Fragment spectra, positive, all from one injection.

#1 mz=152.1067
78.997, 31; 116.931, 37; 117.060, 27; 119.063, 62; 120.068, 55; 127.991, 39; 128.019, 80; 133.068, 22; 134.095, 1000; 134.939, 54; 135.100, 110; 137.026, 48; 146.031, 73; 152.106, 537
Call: Ion C9H14NO+, likely [M+H]+ of C9H13NO; structure open. A better scan would help confirm this. Estimated probability 0.91. Elutes at 0.8 min.
Candidates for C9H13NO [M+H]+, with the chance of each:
- Halostachine, CNCC(O)c1ccccc1 0.18
- 5-ethyl-2-pyridineethanol, CCc1ccc(CCO)nc1 0.05
- Cathine, CC(N)C(O)c1ccccc1 0.04
- other 0.73
Peak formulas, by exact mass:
- m/z 152.106 precursor
- m/z 134.095 C9H12N+

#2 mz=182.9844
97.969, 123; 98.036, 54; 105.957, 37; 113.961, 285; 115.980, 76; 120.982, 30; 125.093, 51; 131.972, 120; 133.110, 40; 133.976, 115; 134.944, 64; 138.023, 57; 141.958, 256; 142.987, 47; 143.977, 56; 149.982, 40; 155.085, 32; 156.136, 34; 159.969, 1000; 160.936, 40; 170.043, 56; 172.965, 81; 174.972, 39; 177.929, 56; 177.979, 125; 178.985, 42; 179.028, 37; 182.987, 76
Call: Reads as inorganic or metal-containing ion. Estimated probability 0.80. Elutes at 0.9 min.

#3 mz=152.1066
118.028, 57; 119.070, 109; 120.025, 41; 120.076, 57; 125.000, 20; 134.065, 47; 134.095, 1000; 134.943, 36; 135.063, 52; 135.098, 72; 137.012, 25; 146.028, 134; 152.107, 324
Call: Ion C9H14NO+, likely [M+H]+ of C9H13NO; structure open. A better scan would help confirm this. Estimated probability 0.91. Elutes at 0.8 min.
Candidates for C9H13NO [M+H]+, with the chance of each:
- Halostachine, CNCC(O)c1ccccc1 0.18
- 5-ethyl-2-pyridineethanol, CCc1ccc(CCO)nc1 0.05
- Cathine, CC(N)C(O)c1ccccc1 0.04
- other 0.73
Peak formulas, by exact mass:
- m/z 152.107 precursor
- m/z 134.095 C9H12N+

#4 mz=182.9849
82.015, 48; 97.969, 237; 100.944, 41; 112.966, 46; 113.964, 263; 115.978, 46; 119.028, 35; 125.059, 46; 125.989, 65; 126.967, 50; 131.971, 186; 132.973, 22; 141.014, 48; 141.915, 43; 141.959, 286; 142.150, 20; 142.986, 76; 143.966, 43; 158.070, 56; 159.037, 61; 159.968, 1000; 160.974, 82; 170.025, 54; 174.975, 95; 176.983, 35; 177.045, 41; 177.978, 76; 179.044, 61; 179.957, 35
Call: Reads as inorganic or metal-containing ion. Estimated probability 0.80. Elutes at 0.8 min.

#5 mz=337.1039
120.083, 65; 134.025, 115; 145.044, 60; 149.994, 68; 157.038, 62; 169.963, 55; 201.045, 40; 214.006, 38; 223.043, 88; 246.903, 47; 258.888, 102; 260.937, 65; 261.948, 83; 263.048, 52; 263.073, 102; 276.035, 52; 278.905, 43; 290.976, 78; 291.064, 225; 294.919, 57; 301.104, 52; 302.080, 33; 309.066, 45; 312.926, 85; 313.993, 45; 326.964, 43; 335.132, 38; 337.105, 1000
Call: Best ion formula, uncertain: C18H18NaO5+. This ion alone may not settle the call. Elutes at 0.6 min.

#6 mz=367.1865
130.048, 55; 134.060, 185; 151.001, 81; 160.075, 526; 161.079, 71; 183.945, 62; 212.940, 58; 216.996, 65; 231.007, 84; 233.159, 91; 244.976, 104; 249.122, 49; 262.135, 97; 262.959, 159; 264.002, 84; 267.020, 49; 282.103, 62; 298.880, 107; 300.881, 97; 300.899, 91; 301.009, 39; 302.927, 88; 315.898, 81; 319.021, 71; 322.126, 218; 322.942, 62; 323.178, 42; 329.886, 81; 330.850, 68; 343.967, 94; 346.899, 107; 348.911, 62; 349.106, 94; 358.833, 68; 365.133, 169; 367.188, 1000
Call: Best ion formula, uncertain: C18H27N2O6+. Elutes at 0.7 min.

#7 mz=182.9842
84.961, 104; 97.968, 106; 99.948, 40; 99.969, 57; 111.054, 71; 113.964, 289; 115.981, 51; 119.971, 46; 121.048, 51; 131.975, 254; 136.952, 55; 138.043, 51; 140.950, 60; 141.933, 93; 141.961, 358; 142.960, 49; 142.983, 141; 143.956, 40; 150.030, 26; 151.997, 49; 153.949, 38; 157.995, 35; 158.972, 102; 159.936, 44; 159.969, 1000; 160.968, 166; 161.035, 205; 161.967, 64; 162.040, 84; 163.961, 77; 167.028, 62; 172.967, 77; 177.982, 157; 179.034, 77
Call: Reads as inorganic or metal-containing ion. Estimated probability 0.80. Elutes at 0.7 min.

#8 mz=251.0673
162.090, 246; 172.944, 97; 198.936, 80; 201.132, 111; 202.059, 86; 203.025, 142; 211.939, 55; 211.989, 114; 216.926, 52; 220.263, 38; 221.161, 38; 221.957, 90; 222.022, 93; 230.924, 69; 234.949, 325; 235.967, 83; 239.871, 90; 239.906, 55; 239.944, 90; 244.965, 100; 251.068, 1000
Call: Best ion formula, uncertain: C14H12NaO3+. This ion alone may not settle the call. Some main peaks are unassigned, so the spectrum may be mixed. Elutes at 0.9 min.

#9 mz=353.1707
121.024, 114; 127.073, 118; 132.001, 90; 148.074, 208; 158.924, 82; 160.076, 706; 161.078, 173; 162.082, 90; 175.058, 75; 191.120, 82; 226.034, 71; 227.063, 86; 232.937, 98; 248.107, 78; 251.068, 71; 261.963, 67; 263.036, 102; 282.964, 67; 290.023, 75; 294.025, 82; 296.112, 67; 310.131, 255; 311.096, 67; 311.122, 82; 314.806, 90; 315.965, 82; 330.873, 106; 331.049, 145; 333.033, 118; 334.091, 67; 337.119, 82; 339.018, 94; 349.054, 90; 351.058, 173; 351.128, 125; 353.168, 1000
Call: Best ion formula, uncertain: C17H25N2O6+. A better scan would help confirm this. Elutes at 0.6 min.

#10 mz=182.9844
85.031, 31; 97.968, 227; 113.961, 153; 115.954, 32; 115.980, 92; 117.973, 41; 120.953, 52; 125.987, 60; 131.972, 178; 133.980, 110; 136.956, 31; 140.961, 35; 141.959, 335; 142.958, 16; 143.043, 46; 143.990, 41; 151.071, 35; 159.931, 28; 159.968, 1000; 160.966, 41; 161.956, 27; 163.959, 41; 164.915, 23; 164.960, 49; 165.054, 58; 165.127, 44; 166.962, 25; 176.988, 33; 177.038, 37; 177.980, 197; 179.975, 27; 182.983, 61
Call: Reads as inorganic or metal-containing ion. Estimated probability 0.80. Elutes at 0.7 min.

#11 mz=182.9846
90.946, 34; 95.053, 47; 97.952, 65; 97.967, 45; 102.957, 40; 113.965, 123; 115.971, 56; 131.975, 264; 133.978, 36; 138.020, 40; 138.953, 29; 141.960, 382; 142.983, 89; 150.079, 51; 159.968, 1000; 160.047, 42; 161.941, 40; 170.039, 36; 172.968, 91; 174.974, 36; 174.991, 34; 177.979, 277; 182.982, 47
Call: Reads as inorganic or metal-containing ion. Estimated probability 0.80. Elutes at 0.9 min.

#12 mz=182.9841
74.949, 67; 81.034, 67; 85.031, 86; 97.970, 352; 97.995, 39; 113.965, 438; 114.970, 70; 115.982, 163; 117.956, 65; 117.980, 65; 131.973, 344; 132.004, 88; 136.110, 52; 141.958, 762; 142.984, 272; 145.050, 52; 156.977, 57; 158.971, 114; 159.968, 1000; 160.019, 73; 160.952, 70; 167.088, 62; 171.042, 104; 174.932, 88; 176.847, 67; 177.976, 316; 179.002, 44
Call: Reads as inorganic or metal-containing ion. Estimated probability 0.80. Elutes at 0.6 min.

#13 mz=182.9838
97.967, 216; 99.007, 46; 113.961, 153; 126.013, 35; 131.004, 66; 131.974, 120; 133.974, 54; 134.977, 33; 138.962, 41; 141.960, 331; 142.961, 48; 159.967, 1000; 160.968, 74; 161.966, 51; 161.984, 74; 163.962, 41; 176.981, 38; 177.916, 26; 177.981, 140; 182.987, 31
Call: Reads as inorganic or metal-containing ion. Estimated probability 0.80. Elutes at 0.8 min.

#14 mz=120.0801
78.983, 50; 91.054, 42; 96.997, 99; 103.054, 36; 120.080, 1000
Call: Best ion formula, uncertain: C8H10N+. Elutes at 0.6 min.

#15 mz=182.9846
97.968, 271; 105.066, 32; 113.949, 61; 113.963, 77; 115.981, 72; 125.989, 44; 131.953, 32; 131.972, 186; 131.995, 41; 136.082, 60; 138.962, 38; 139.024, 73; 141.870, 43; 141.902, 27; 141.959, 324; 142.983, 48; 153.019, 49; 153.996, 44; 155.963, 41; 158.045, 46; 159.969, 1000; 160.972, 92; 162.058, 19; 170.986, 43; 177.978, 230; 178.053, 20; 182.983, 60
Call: Reads as inorganic or metal-containing ion. Estimated probability 0.80. Elutes at 0.8 min.

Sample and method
Organism: Citrus sinensis
Instrument: maXis 4G
Preparation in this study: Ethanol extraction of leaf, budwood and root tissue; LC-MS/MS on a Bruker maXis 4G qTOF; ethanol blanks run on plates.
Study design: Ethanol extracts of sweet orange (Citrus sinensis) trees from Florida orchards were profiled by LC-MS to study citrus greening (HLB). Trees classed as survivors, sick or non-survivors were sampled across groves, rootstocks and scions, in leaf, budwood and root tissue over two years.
This injection: strain: Hamlin scion; extract: ethanol; material: Roots
Title: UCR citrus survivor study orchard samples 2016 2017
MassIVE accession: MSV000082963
